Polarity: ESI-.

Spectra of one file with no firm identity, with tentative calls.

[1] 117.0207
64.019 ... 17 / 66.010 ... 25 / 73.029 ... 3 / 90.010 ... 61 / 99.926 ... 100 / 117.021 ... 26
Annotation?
Likely inorganic or metal-containing ion. Confidence 0.80.

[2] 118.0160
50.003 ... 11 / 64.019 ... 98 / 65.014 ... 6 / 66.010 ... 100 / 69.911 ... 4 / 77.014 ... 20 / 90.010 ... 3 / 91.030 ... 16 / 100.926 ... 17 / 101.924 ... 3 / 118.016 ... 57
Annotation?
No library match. No confident formula.

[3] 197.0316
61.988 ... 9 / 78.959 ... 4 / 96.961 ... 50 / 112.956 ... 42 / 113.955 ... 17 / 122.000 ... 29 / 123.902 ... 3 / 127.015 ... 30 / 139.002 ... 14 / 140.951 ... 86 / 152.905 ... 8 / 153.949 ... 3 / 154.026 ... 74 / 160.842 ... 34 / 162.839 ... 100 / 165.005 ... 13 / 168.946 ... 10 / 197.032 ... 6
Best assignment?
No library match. No confident formula. Neutral losses: CH4O to 165.005, HNCO to 154.026, C2H5NO2 to 122.000.

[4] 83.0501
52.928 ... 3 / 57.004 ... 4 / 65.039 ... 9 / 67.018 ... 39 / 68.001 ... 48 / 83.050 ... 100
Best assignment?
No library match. No confident formula. Neutral losses: H2O to 65.039.

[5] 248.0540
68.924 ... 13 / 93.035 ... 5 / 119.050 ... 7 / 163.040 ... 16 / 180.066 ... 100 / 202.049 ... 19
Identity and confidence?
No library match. No confident formula. Neutral losses: CH2O2 to 202.049.

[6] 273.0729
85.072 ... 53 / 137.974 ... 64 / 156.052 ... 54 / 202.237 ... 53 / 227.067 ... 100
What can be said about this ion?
Ion formula probably C10H13N2O7-. Some main peaks are unassigned, so the spectrum may be mixed.

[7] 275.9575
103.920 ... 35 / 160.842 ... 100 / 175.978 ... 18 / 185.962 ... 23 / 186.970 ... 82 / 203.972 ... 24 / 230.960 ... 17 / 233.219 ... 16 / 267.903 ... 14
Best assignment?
Likely inorganic or metal-containing ion. Confidence 0.65.

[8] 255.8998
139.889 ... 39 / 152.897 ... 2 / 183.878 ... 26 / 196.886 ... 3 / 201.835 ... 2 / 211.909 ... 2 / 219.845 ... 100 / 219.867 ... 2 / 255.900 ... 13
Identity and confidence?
Likely inorganic or metal-containing ion. Confidence 0.80.

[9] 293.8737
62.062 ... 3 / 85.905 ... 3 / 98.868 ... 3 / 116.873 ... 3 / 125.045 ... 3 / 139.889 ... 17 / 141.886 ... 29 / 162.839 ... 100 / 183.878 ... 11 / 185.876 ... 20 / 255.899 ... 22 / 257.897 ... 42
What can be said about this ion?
Likely inorganic or metal-containing ion. Confidence 0.80.

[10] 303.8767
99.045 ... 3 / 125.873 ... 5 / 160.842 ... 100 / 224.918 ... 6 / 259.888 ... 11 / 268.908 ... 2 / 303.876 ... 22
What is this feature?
Likely inorganic or metal-containing ion. Confidence 0.80.

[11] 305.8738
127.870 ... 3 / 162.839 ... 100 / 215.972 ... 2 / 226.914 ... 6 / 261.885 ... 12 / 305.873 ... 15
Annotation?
Likely inorganic or metal-containing ion. Confidence 0.80.

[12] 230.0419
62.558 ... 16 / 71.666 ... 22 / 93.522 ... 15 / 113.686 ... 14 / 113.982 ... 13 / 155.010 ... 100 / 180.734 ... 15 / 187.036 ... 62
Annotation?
Ion C7H8N3O6-, likely [M-H]- of C7H9N3O6; structure open. Confidence 0.72.
Annotated peaks: 113.982 = C3NO4-; 155.010 = C5H3N2O4- loss of C2H5NO2; 187.036 = C6H7N2O5- loss of HNCO

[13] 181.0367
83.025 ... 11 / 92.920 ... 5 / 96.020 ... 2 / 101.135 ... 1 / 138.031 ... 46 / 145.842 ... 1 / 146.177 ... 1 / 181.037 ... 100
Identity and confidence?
[M-H]- of C6H6N4O3; a weak lead is 1-methyluric acid, Cn1c(=O)[nH]c2[nH]c(=O)[nH]c2c1=O or something close to it. Likely class: Imidazopyrimidines. Confidence 0.53.
Annotated peaks: 83.025 = C3H3N2O- loss of C3H2N2O2; 138.031 = C5H4N3O2- loss of HNCO; 181.037 = C6H5N4O3- (precursor)
Possible structures for C6H6N4O3 [M-H]- (probability): 1-methyluric acid, Cn1c(=O)[nH]c2[nH]c(=O)[nH]c2c1=O (0.38); 9-Methyluric acid, Cn1c(=O)[nH]c2c(=O)[nH]c(=O)[nH]c21 (0.08); something else (0.54)

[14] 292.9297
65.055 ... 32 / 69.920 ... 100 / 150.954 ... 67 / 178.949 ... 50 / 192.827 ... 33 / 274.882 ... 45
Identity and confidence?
Likely inorganic or metal-containing ion. Confidence 0.65.

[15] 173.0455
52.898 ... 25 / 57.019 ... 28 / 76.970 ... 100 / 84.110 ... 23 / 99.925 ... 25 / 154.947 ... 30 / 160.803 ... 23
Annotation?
Ion formula probably C7H9O5-. Some main peaks are unassigned, so the spectrum may be mixed.

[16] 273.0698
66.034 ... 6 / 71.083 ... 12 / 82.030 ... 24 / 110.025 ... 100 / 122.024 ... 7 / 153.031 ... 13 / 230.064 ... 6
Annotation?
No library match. Ranked ion formulas (unconfirmed): C14H13N2O2S- 0.37.

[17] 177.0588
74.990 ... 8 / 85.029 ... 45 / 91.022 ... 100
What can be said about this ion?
Ion formula probably C7H13O3S-. Confidence 0.82.
Annotated peaks: 74.990 = C2H3OS-; 85.029 = C4H5O2- loss of C3H8OS; 91.022 = C3H7OS- loss of C4H6O2

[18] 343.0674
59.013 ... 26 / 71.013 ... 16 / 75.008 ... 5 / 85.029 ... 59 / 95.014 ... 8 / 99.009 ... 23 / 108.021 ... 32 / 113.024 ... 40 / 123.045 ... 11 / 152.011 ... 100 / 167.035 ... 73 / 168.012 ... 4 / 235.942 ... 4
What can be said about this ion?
[M-H]- of C14H16O10; a weak lead is Vanillic acid glucuronide, COc1cc(C(=O)OC2OC(C(=O)O)C(O)C(O)C2O)ccc1O or something close to it. Confidence 0.52.
Annotated peaks: 59.013 = C2H3O2-; 71.013 = C3H3O2-; 75.008 = C2H3O3-; 85.029 = C4H5O2-; 95.014 = C5H3O2-; 99.009 = C4H3O3-; 108.021 = C6H4O2-•; 113.024 = C5H5O3-; 123.045 = C7H7O2-; 152.011 = C7H4O4-•; 167.035 = C8H7O4-
Possible structures for C14H16O10 [M-H]- (probability): Vanillic acid glucuronide, COc1cc(C(=O)OC2OC(C(=O)O)C(O)C(O)C2O)ccc1O (0.08); Vanillic acid 4-O-glucuronide, COc1cc(C(=O)O)ccc1OC1OC(C(=O)O)C(O)C(O)C1O (0.04); something else (0.88)

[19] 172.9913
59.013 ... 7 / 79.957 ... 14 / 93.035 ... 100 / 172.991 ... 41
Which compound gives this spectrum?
[M-H]- of C6H6O4S, probably Phenylsulfate, O=S(=O)(O)Oc1ccccc1. Confidence 0.80.
Annotated peaks: 59.013 = C2H3O2-; 93.035 = C6H5O- from *Oc1ccccc1; 172.991 = C6H5O4S- (precursor)
Possible structures for C6H6O4S [M-H]- (probability): Phenylsulfate, O=S(=O)(O)Oc1ccccc1 (0.80); O-phenolsulfonic acid, O=S(=O)(O)c1ccccc1O (0.04); something else (0.16)

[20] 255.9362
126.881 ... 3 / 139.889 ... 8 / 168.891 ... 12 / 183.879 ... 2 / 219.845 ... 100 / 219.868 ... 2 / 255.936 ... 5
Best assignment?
Likely inorganic or metal-containing ion. Confidence 0.80.

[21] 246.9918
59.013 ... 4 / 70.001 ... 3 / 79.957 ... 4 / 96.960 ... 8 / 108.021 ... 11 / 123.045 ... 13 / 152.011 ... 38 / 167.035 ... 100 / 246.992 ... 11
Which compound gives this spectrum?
Likely vanillic acid sulfateacid lactone, COc1cc(C(=O)O)ccc1OS(=O)(=O)O or a close isomer (C8H8O7S, [M-H]-). Likely class: Benzene and substituted derivatives. Confidence 0.78.
Annotated peaks: 96.960 = HO4S-; 108.021 = C6H4O2-•; 123.045 = C7H7O2-; 152.011 = C7H4O4-•; 167.035 = C8H7O4- loss of SO3; 246.992 = C8H7O7S- (precursor)
Possible structures for C8H8O7S [M-H]- (probability): vanillic acid sulfateacid lactone, COc1cc(C(=O)O)ccc1OS(=O)(=O)O (0.45); 4-methoxy-3-(sulfooxy)benzoic acid, COc1ccc(C(=O)O)cc1OS(=O)(=O)O (0.10); something else (0.45)

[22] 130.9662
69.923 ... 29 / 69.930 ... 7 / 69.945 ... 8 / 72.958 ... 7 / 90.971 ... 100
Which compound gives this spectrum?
Likely inorganic or metal-containing ion. Confidence 0.65.

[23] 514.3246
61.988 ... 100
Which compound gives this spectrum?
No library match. No confident formula.

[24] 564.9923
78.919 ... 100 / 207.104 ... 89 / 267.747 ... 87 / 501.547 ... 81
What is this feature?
Likely inorganic or metal-containing ion. Confidence 0.65.

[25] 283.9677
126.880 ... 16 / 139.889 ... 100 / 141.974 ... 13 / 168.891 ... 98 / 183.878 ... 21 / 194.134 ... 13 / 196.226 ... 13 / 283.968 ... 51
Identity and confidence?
Likely inorganic or metal-containing ion. Confidence 0.80.
